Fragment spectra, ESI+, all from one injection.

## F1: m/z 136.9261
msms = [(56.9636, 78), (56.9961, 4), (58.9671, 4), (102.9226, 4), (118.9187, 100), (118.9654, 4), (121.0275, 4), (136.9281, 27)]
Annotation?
Likely inorganic or metal-containing ion. (p = 0.80). It comes off at 88 s.

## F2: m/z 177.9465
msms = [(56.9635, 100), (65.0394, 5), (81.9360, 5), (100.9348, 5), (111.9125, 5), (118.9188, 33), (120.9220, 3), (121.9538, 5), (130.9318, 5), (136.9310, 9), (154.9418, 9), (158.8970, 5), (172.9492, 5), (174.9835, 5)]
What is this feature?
Likely inorganic or metal-containing ion. This scan alone may not settle the call. (p = 0.78). It comes off at 90 s.

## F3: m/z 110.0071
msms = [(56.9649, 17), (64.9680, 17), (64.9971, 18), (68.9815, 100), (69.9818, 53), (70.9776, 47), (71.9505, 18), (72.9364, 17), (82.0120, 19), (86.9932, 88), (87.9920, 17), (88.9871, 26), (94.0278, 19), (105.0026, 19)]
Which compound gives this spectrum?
Likely inorganic or metal-containing ion. This scan alone may not settle the call. (p = 0.78). It comes off at 120 s.

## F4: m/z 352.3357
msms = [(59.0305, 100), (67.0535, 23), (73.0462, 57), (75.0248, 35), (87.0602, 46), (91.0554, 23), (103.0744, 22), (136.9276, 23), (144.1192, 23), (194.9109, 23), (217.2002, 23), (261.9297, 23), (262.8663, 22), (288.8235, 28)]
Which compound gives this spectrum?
By mass alone: 67.0535 C5H7+. It comes off at 183 s.

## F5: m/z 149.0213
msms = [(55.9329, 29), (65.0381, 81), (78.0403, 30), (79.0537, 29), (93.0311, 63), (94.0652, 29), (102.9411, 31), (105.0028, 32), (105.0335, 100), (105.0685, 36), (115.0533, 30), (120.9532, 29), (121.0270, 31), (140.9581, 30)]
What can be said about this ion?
The ion is C8H5O3+. This scan alone may not settle the call. Some main peaks are unassigned, so the spectrum may be mixed. It comes off at 219 s.

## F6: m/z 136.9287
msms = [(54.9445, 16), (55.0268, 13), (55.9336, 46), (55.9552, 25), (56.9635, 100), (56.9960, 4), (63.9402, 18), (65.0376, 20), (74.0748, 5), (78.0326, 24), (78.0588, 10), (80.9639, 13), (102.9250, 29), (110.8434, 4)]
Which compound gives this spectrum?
Likely inorganic or metal-containing ion. This scan alone may not settle the call. (p = 0.78). It comes off at 284 s.

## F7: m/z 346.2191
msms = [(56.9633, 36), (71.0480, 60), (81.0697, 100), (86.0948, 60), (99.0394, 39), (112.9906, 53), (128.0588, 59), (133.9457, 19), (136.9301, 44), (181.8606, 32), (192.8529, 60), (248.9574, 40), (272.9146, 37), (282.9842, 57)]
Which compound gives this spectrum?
By mass alone: 86.0948 C5H12N+, 81.0697 C6H9+. It comes off at 306 s.

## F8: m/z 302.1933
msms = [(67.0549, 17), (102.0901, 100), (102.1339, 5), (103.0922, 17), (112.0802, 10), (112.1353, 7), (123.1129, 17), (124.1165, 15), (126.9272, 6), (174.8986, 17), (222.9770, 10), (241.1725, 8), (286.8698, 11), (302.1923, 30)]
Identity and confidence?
Tentative composition C15H28NO5+. It comes off at 320 s.

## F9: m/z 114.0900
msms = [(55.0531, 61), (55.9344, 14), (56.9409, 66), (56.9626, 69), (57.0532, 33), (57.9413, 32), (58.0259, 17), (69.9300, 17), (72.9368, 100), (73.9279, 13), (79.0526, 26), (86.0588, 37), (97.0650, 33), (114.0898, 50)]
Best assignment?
The ion is C6H12NO+. This scan alone may not settle the call. Some main peaks are unassigned, so the spectrum may be mixed. It comes off at 325 s.

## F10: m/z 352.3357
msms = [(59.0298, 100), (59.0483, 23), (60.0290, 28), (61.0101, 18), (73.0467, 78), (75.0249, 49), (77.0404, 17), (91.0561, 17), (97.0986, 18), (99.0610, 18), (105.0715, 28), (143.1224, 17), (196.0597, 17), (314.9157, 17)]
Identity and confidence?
By mass alone: 59.0483 C3H7O+. It comes off at 357 s.

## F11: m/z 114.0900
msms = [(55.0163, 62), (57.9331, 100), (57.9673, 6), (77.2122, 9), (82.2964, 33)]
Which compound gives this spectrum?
The ion is C6H12NO+. This scan alone may not settle the call. Some main peaks are unassigned, so the spectrum may be mixed. It comes off at 373 s.

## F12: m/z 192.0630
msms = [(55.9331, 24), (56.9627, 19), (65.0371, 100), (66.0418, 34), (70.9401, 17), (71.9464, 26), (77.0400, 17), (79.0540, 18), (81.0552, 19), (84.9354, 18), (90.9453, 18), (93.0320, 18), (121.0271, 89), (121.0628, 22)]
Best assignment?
Tentative composition C10H10NO3+. This scan alone may not settle the call. Some main peaks are unassigned, so the spectrum may be mixed. It comes off at 390 s.

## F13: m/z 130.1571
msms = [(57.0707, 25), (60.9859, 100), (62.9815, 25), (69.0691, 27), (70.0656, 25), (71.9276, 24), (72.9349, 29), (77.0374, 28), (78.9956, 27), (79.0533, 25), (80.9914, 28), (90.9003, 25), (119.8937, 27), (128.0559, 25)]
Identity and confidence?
Tentative composition C8H20N+. This scan alone may not settle the call. Some main peaks are unassigned, so the spectrum may be mixed. It comes off at 493 s.

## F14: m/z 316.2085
msms = [(72.0443, 13, "C3H6NO+"), (83.0845, 12, "C6H11+"), (84.9580, 13), (99.0418, 34), (113.0561, 12), (123.1138, 25), (124.1202, 12), (126.0529, 12, "C6H8NO2+ (C10H22O3 lost)"), (159.0620, 60), (163.1096, 12, "C11H15O+ (C5H15NO4 lost)"), (176.0898, 56, "C7H14NO4+ (C9H16O lost)"), (216.1198, 100, "C10H18NO4+ (C6H12O lost)"), (217.1258, 15), (316.2088, 92, "precursor")]
Which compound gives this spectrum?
Likely formula C16H29NO5 ([M+H]+, ion C16H30NO5+). (p = 0.88). It comes off at 541 s.
Candidates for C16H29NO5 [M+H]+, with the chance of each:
- COC(=O)CCC(=O)OCCN1C(C)(C)CC(O)CC1(C)C 45%
- C=C(CC(=O)OC)OOCCN1C(C)(C)CC(O)CC1(C)C 8%
- COC(=O)CCC(=O)OCCN1C(C)(C)CCC(O)C1(C)C 7%
- other 40%

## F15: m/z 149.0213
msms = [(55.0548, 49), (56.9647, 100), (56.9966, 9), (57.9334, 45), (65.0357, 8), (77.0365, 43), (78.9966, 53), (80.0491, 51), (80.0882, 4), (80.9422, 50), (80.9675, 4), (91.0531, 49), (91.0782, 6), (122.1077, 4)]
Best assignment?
Tentative composition C8H5O3+. This scan alone may not settle the call. Some main peaks are unassigned, so the spectrum may be mixed. It comes off at 568 s.

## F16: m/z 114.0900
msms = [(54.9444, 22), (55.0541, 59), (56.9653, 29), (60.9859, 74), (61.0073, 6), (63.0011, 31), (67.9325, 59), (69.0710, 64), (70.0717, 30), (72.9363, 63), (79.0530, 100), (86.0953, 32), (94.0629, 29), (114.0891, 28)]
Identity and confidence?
Tentative composition C6H12NO+. This scan alone may not settle the call. Some main peaks are unassigned, so the spectrum may be mixed. It comes off at 571 s.

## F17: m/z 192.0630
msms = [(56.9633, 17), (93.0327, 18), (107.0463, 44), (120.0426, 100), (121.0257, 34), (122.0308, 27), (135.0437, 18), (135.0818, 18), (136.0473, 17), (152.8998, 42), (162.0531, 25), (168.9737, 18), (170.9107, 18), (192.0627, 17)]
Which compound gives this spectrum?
Tentative composition C10H10NO3+. This scan alone may not settle the call. Some main peaks are unassigned, so the spectrum may be mixed. It comes off at 574 s.

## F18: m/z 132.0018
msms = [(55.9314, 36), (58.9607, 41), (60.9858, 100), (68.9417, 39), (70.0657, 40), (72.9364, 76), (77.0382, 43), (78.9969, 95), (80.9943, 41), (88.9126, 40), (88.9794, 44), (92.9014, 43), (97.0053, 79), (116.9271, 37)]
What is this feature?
Likely inorganic or metal-containing ion. This scan alone may not settle the call. (p = 0.78). It comes off at 695 s.

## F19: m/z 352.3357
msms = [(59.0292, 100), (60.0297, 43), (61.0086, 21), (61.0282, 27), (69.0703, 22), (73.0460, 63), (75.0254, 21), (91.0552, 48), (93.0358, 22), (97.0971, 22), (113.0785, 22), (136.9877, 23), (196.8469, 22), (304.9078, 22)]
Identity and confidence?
By mass alone: 69.0703 C5H9+, 61.0282 C2H5O2+. It comes off at 728 s.

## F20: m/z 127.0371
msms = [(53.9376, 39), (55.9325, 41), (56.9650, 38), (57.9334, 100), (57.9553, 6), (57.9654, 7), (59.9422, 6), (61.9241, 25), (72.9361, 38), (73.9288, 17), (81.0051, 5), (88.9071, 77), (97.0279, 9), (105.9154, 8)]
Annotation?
Tentative composition C6H7O3+. This scan alone may not settle the call. Some main peaks are unassigned, so the spectrum may be mixed. It comes off at 773 s.

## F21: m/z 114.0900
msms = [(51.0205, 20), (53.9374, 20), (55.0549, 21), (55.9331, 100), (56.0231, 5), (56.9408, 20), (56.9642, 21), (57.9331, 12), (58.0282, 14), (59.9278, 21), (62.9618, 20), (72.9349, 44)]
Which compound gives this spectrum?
Likely inorganic or metal-containing ion. (p = 0.80). It comes off at 792 s.

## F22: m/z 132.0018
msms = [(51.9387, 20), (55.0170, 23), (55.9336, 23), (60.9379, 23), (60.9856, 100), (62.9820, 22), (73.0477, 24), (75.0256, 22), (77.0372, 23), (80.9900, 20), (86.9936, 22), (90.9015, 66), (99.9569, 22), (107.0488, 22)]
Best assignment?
Likely inorganic or metal-containing ion. This scan alone may not settle the call. (p = 0.72). It comes off at 843 s.

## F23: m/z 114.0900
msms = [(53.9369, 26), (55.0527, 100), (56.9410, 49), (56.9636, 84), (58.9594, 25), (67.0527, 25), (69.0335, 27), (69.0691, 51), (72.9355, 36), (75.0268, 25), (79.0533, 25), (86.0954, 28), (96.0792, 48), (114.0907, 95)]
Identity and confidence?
The ion is C6H12NO+. It comes off at 916 s.

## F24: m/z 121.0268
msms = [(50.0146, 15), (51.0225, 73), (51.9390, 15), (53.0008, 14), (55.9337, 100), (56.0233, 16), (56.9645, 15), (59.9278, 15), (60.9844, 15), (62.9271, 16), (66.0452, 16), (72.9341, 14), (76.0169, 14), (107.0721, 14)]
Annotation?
Tentative composition C7H5O2+. This scan alone may not settle the call. Some main peaks are unassigned, so the spectrum may be mixed. It comes off at 950 s.

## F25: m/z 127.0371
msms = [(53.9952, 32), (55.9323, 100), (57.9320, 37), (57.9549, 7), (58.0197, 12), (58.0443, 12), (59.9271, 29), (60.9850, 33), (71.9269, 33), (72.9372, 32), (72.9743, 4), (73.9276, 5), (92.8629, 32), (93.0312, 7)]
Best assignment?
Likely inorganic or metal-containing ion. (p = 0.80). It comes off at 957 s.

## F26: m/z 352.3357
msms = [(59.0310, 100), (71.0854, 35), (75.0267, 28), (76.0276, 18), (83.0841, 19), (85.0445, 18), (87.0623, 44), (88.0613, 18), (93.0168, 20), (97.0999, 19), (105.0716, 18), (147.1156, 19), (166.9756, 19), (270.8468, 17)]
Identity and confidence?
By mass alone: 147.1156 C11H15+, 97.0999 C7H13+, 83.0841 C6H11+, 71.0854 C5H11+. It comes off at 1017 s.

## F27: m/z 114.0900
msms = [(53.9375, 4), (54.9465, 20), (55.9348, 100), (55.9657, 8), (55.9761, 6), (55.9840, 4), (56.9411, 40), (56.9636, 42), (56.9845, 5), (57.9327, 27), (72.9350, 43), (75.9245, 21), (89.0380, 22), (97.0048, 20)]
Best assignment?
Likely inorganic or metal-containing ion. (p = 0.80). It comes off at 1084 s.

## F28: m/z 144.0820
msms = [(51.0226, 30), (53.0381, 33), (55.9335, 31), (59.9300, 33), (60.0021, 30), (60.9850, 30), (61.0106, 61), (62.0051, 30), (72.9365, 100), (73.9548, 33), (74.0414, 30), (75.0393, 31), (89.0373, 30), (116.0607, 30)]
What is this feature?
By mass alone: 53.0381 C4H5+, 51.0226 C4H3+. It comes off at 1086 s.

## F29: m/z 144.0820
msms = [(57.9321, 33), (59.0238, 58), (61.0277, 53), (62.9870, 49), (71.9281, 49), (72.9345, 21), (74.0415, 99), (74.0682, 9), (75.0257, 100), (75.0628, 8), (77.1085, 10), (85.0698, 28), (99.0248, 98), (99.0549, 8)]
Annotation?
Mass differences fit C2H7N to 99.0248. It comes off at 1153 s.

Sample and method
Acquired on: 6520 Quadrupole Time-of-Flight LC/MS
Study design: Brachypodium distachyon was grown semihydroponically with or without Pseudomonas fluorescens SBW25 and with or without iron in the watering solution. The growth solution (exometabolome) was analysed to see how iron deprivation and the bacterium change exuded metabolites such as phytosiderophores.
Run type: blank
Project: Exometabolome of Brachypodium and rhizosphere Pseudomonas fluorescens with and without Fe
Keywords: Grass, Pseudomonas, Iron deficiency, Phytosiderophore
